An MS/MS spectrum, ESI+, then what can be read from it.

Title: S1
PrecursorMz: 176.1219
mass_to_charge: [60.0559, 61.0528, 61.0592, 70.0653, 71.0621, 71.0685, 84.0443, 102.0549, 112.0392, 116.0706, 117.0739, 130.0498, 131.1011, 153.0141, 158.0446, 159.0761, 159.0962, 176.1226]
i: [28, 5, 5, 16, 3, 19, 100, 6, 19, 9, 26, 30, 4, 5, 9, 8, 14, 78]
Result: Tentatively Arginine, NC(N)=NCCCC(N)C(=O)O (C6H14N4O2, [M+H]+). The selected precursor is its M+1 isotope peak. tR 2.9 min.

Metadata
Organism: Homo sapiens
Sample: material: vaginal fluid; method: LC-MS/MS positive, data-dependent MS2 setting IE2
Dataset: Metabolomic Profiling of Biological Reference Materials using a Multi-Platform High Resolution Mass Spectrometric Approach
